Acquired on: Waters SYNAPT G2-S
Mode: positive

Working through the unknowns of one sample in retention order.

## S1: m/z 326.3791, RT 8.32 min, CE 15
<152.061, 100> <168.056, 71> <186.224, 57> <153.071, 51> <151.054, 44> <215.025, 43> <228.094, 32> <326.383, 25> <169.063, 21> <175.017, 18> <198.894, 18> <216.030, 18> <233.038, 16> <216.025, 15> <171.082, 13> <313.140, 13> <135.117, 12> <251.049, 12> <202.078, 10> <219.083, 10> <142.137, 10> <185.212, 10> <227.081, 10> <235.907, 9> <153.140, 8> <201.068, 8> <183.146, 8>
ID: Best ion formula, uncertain: C22H48N+. A better scan would help confirm this. Some main peaks are unassigned, so the spectrum may be mixed. The spectrum may be mixed.

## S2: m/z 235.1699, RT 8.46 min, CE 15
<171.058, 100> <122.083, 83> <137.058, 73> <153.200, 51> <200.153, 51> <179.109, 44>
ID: Composition C15H23O2+; not identified further. A better scan would help confirm this. Some main peaks are unassigned, so the spectrum may be mixed. The spectrum may be mixed.

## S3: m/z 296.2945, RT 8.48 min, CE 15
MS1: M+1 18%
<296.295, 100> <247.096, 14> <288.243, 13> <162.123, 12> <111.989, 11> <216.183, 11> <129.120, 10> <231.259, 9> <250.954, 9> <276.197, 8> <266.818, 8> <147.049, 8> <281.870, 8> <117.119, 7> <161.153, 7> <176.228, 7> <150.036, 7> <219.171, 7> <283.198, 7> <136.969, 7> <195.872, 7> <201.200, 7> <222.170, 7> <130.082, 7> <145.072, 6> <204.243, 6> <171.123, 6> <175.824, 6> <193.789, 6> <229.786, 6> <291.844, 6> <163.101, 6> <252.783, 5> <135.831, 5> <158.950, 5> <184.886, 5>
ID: Best ion formula, uncertain: C19H38NO+. May be an in-source fragment.

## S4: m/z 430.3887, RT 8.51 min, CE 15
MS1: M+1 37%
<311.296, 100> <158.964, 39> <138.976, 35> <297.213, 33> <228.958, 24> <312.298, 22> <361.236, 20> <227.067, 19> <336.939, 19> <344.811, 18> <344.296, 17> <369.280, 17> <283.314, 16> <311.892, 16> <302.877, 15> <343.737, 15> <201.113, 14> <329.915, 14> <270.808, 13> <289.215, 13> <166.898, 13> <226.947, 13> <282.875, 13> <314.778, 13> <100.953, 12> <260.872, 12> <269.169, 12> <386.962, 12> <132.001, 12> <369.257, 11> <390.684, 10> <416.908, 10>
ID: Best ion formula, uncertain: C25H52NO4+. Some main peaks are unassigned, so the spectrum may be mixed.

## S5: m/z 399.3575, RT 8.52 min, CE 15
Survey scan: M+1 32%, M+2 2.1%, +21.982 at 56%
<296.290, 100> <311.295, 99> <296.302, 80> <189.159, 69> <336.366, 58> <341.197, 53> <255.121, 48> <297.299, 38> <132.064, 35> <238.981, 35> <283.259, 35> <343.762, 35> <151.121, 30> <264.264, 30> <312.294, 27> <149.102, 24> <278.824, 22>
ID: Best ion formula, uncertain: C23H47N2O3+.

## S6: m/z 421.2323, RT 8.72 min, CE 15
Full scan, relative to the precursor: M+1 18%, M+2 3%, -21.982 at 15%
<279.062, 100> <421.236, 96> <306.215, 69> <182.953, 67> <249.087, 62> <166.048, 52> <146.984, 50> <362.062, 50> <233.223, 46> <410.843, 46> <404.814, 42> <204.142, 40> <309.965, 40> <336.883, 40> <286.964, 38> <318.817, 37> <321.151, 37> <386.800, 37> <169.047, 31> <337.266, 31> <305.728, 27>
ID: Best ion formula, uncertain: C18H39NaO7P+. A better scan would help confirm this.

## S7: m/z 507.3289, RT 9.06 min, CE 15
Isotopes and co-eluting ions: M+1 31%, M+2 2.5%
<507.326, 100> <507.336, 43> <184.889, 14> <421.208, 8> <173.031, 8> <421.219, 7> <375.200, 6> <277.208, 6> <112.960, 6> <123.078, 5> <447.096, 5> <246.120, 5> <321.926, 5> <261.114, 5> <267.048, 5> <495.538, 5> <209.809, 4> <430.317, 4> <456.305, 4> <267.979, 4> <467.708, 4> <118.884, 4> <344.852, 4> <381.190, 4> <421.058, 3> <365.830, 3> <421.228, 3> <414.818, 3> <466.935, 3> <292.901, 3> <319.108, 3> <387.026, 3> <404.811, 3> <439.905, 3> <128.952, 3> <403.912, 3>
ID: Best ion formula, uncertain: C29H47O7+. A better scan would help confirm this.

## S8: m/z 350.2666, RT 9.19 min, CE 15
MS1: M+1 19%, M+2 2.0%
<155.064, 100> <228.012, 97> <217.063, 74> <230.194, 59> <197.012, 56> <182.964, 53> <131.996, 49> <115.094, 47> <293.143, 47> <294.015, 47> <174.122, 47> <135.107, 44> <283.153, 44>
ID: Best ion formula, uncertain: C19H37NNaO3+. This ion alone may not settle the call. Some main peaks are unassigned, so the spectrum may be mixed.

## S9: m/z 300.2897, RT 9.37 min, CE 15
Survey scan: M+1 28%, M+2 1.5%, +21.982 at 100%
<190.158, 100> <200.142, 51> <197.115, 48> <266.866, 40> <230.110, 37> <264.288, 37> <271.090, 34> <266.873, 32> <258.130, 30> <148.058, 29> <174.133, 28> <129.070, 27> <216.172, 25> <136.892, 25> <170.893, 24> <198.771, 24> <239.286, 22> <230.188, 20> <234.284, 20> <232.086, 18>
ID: Best ion formula, uncertain: C18H38NO2+. Some main peaks are unassigned, so the spectrum may be mixed.

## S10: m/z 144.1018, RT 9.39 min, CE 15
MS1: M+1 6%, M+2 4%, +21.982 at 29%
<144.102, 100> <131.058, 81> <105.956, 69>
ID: Best ion formula, uncertain: C7H14NO2+. Some main peaks are unassigned, so the spectrum may be mixed.

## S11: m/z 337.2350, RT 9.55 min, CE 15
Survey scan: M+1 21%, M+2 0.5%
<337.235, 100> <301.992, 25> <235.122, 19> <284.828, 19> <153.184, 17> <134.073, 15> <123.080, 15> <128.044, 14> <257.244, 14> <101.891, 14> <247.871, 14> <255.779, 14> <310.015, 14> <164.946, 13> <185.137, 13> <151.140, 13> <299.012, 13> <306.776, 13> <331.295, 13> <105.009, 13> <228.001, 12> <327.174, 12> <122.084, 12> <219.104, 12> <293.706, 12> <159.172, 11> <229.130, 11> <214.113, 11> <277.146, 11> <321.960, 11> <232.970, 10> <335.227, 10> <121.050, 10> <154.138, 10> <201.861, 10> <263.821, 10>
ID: Best ion formula, uncertain: C18H34NaO4+. This ion alone may not settle the call. Some main peaks are unassigned, so the spectrum may be mixed.

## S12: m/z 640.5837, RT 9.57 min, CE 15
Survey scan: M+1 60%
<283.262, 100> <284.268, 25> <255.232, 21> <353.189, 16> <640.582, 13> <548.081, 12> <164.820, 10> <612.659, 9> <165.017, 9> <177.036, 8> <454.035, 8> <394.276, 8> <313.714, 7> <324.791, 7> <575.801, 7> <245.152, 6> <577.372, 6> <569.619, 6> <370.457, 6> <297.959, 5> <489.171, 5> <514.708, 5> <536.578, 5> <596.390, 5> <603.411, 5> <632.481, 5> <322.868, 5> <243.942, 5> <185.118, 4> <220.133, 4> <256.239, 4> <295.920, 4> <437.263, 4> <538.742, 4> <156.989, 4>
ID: Best ion formula, uncertain: C39H78NO5+. A better scan would help confirm this. Confidence 0.85.

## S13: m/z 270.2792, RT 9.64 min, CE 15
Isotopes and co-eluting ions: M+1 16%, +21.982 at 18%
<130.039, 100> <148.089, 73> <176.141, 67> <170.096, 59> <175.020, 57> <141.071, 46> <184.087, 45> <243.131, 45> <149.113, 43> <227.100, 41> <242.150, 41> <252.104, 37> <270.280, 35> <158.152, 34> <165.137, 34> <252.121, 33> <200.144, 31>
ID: Composition C17H36NO+; not identified further. A better scan would help confirm this. Some main peaks are unassigned, so the spectrum may be mixed.

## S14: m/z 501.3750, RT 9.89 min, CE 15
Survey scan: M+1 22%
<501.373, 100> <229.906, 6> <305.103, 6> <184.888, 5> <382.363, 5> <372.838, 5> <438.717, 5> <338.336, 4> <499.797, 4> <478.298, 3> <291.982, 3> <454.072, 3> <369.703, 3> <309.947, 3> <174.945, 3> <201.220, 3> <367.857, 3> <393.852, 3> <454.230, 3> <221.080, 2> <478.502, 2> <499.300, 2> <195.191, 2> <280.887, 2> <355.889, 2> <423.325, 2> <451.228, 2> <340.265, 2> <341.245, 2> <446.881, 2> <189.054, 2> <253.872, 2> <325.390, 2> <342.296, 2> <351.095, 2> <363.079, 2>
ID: Best ion formula, uncertain: C26H54NaO7+. This ion alone may not settle the call.

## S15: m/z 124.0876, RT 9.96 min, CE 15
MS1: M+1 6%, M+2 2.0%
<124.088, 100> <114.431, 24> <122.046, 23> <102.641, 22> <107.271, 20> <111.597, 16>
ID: Composition C6H10N3+; not identified further. A better scan would help confirm this. Some main peaks are unassigned, so the spectrum may be mixed.

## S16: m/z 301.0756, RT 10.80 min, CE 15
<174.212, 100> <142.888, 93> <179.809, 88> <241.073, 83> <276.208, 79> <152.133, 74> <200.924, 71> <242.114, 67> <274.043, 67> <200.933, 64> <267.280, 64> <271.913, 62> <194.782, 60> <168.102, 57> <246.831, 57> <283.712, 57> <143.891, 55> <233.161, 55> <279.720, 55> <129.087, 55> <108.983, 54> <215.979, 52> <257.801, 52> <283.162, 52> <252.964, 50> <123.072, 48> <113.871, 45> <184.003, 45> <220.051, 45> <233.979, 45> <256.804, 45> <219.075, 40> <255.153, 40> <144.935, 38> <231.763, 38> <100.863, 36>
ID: Composition C18H15NaOP+; not identified further. This ion alone may not settle the call. Some main peaks are unassigned, so the spectrum may be mixed. The spectrum may be mixed.
